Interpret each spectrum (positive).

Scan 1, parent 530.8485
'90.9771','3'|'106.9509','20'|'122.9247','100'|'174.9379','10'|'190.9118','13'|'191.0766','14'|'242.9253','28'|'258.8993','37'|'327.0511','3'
Likely inorganic or metal-containing ion. Elutes at 1.0 min.

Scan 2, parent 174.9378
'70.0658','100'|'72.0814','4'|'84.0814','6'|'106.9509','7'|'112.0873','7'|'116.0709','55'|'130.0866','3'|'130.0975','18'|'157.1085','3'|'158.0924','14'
Probably not a sample metabolite as such: salt cluster ion, C2H2O4Na2K+. A better scan would help confirm this. Elutes at 1.0 min.

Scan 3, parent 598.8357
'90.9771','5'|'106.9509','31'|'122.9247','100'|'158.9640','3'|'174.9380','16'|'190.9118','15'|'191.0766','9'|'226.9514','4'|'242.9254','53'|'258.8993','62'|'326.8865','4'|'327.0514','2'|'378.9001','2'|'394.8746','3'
Likely inorganic or metal-containing ion. Elutes at 1.0 min.

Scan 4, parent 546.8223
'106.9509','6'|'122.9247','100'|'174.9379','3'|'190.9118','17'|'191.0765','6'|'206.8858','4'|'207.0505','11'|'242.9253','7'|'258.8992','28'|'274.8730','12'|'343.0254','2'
Likely inorganic or metal-containing ion. Elutes at 1.0 min.

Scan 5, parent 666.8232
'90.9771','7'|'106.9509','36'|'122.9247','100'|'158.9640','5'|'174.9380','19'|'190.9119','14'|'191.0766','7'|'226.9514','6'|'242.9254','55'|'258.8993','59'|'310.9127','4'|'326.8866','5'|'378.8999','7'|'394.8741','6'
Likely inorganic or metal-containing ion. Elutes at 1.0 min.

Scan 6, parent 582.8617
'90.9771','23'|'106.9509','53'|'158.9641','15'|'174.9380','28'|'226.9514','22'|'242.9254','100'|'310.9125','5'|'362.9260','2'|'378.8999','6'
Likely inorganic or metal-containing ion. Elutes at 1.0 min.

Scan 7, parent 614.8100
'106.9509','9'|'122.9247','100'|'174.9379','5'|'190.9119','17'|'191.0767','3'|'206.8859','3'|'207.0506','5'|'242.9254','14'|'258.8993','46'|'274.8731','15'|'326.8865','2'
Likely inorganic or metal-containing ion. Elutes at 1.0 min.

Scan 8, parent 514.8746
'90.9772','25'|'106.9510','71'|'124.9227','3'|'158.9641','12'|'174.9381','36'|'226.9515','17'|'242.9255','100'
Likely inorganic or metal-containing ion. Elutes at 1.0 min.

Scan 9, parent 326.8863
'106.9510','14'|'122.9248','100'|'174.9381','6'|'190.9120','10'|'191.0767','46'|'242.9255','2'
Likely inorganic or metal-containing ion. Elutes at 1.0 min.

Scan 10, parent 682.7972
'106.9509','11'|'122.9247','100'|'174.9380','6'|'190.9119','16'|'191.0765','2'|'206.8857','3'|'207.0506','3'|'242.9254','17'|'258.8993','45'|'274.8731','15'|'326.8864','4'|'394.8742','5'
Likely inorganic or metal-containing ion. Elutes at 1.0 min.

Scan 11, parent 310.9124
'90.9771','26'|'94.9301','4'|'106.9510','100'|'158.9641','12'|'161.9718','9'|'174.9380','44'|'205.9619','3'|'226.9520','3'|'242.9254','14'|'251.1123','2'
Likely inorganic or metal-containing ion. Elutes at 1.1 min.

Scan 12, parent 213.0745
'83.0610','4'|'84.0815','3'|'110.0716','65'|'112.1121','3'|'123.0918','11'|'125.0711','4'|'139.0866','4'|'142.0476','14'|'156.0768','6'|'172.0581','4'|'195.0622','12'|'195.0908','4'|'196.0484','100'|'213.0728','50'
Likely formula C6H14N4O2 ([M+K]+, ion C6H14KN4O2+). This ion alone may not settle the call. Elutes at 1.1 min.
Peaks: 83.0610 C4H7N2+ | 110.0716 C5H8N3+ | 156.0768 C6H10N3O2+ | 196.0484 C6H11KN3O2+ | 213.0728 precursor

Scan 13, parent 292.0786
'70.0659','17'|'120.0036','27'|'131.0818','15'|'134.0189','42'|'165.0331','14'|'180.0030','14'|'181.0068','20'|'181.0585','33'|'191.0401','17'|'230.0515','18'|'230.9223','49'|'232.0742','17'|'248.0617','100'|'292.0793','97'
By mass alone: 131.0818 C5H11N2O2+. Elutes at 1.1 min.

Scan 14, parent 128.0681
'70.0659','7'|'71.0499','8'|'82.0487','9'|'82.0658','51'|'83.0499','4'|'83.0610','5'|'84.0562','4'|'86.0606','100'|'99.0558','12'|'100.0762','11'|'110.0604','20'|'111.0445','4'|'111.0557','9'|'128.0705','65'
By mass alone: 99.0558 C4H7N2O+, 86.0606 C4H8NO+, 83.0610 C4H7N2+. Elutes at 1.1 min.

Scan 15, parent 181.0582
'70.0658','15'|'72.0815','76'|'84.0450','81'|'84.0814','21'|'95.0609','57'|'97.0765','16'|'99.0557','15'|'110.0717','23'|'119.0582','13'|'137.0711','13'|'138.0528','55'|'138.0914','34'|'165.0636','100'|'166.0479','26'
Ion formula probably C6H10N2NaO3+. This ion alone may not settle the call. Elutes at 1.1 min.
Peaks: 70.0658 C4H8N+ | 72.0815 C4H10N+ | 84.0450 C4H6NO+ | 84.0814 C5H10N+ | 95.0609 C5H7N2+ | 97.0765 C5H9N2+ | 99.0557 C4H7N2O+ | 119.0582 C5H8N2Na+ | 138.0528 C5H9NNaO2+

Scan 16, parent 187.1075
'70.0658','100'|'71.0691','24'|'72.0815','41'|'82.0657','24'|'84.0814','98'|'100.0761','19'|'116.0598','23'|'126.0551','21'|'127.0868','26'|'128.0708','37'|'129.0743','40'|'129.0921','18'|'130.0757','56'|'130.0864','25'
Ion formula probably C8H15N2O3+. May be an in-source fragment. Elutes at 1.1 min.
Peaks: 70.0658 C4H8N+ | 72.0815 C4H10N+ | 82.0657 C5H8N+ | 84.0814 C5H10N+ | 100.0761 C5H10NO+ | 126.0551 C6H8NO2+ | 127.0868 C6H11N2O+ | 128.0708 C6H10NO2+ | 129.0921 C7H13O2+ | 130.0864 C6H12NO2+

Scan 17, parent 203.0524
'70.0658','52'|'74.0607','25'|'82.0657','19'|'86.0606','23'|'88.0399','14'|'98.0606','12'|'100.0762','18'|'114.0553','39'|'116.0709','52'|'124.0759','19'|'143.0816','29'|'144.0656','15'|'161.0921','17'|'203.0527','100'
No annotation. Elutes at 1.2 min.

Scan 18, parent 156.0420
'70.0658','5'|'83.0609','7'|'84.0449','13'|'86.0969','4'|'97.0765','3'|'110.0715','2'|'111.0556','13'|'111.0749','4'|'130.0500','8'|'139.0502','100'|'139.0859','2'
By mass alone: 84.0449 C4H6NO+. Elutes at 1.2 min.

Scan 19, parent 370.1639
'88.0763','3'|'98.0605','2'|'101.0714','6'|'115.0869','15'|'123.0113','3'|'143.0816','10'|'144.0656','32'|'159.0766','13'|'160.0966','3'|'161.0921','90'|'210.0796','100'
By mass alone: 161.0921 C6H13N2O3+, 159.0766 C6H11N2O3+, 144.0656 C6H10NO3+, 143.0816 C6H11N2O2+, 115.0869 C5H11N2O+, 101.0714 C4H9N2O+. Elutes at 1.2 min.

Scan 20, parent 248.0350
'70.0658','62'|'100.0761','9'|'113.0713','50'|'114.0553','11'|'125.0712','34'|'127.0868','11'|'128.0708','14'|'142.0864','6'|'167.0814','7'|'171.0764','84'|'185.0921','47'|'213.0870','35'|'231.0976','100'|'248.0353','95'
By mass alone: 128.0708 C6H10NO2+, 125.0712 C6H9N2O+, 114.0553 C5H8NO2+, 113.0713 C5H9N2O+, 100.0761 C5H10NO+, 70.0658 C4H8N+. Elutes at 1.2 min.

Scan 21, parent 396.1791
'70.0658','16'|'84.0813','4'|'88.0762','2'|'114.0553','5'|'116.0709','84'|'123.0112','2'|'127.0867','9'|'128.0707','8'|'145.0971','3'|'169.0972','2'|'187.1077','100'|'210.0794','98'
Tentative formulas, best first: C15H30N3O7S+, score 0.26. By mass alone: 128.0707 C6H10NO2+, 127.0867 C6H11N2O+, 116.0709 C5H10NO2+, 114.0553 C5H8NO2+, 70.0658 C4H8N+. Elutes at 1.2 min.

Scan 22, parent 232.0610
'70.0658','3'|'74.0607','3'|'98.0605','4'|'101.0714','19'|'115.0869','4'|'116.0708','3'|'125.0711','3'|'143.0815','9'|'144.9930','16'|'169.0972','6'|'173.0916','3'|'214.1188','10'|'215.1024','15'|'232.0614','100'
Ion formula C7H15NNaO4S+; adduct and structure open. A better scan would help confirm this. Elutes at 1.2 min.

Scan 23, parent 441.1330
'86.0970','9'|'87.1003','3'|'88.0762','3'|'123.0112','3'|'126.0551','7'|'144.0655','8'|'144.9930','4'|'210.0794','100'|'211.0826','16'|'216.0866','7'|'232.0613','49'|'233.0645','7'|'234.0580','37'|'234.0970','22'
Ion formula probably C14H30N2NaO8S2+. Likely class: Oxazinanes. Elutes at 1.3 min.
Peaks: 86.0970 C5H12N+ | 126.0551 C6H8NO2+ | 144.0655 C6H10NO3+ | 210.0794 C7H16NO4S+ | 216.0866 C9H14NO5+ | 234.0970 C9H16NO6+

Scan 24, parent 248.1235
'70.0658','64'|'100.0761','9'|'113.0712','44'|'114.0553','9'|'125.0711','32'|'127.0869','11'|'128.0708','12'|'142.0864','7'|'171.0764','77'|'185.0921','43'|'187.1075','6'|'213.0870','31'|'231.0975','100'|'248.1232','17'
[M+H]+ of C9H17N3O5; a weak lead is CC(NC(CCCNC(N)=O)C(=O)O)C(=O)O or something close to it. Elutes at 1.3 min.
Peaks: 70.0658 C4H8N+ | 100.0761 C5H10NO+ | 113.0712 C5H9N2O+ | 114.0553 C5H8NO2+ | 125.0711 C6H9N2O+ | 127.0869 C6H11N2O+ | 128.0708 C6H10NO2+ | 142.0864 C7H12NO2+ | 171.0764 C7H11N2O3+ | 185.0921 C8H13N2O3+ | 187.1075 C8H15N2O3+ | 213.0870 C9H13N2O4+ | 231.0975 C9H15N2O5+ | 248.1232 precursor

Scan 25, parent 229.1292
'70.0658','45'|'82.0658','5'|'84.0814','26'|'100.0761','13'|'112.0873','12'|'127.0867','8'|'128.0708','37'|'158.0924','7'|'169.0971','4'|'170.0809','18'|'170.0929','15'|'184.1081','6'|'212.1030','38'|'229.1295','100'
Likely formula C9H16N4O3 ([M+H]+, ion C9H17N4O3+). Likely class: Carboxylic acids and derivatives. Elutes at 1.3 min.
Peaks: 70.0658 C4H8N+ | 82.0658 C5H8N+ | 84.0814 C5H10N+ | 100.0761 C5H10NO+ | 112.0873 C5H10N3+ | 127.0867 C6H11N2O+ | 128.0708 C6H10NO2+ | 158.0924 C6H12N3O2+ | 169.0971 C8H13N2O2+ | 170.0809 C8H12NO3+ | 170.0929 C7H12N3O2+ | 184.1081 C8H14N3O2+ | 212.1030 C9H14N3O3+ | 229.1295 precursor

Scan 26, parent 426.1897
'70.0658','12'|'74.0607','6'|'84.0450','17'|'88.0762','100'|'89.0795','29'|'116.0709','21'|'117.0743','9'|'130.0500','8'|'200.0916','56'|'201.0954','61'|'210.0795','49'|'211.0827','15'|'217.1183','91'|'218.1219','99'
By mass alone: 130.0500 C5H8NO3+, 116.0709 C5H10NO2+, 88.0762 C4H10NO+, 84.0450 C4H6NO+, 74.0607 C3H8NO+, 70.0658 C4H8N+. Elutes at 1.3 min.

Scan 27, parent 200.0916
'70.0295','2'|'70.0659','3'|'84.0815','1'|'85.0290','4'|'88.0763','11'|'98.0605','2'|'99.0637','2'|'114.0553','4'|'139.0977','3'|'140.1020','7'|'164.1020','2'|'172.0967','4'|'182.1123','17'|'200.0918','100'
Likely formula C9H13NO4 ([M+H]+, ion C9H14NO4+). Elutes at 1.3 min.
Peaks: 70.0295 C3H4NO+ | 70.0659 C4H8N+ | 84.0815 C5H10N+ | 85.0290 C4H5O2+ | 88.0763 C4H10NO+ | 98.0605 C5H8NO+ | 114.0553 C5H8NO2+ | 172.0967 C8H14NO3+ | 200.0918 precursor

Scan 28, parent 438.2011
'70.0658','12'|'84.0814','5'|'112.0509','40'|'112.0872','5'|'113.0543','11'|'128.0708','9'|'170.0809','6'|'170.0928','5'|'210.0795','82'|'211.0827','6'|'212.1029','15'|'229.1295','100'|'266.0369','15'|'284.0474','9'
Tentative formulas, best first: C16H32N5O7S+, score 0.09. By mass alone: 170.0928 C7H12N3O2+, 128.0708 C6H10NO2+, 112.0872 C5H10N3+, 112.0509 C4H6N3O+, 84.0814 C5H10N+, 70.0658 C4H8N+. Elutes at 1.3 min.

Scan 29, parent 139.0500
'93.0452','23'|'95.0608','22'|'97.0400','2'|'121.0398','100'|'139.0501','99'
Likely Urocanic acid, O=C(O)C=Cc1cnc[nH]1 (C6H6N2O2, [M+H]+). Elutes at 1.4 min.
Peaks: 93.0452 C5H5N2+ | 95.0608 C5H7N2+ | 121.0398 C6H5N2O+ | 139.0501 precursor
Chance of each structure for C6H6N2O2 [M+H]+: 81% Urocanic acid, O=C(O)C=Cc1cnc[nH]1 | 19% none of these

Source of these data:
Species: Streptomyces clavuligerus
Mass spectrometer: Q Exactive
This injection: genotype: nocE overexpression; extract: methanol
Data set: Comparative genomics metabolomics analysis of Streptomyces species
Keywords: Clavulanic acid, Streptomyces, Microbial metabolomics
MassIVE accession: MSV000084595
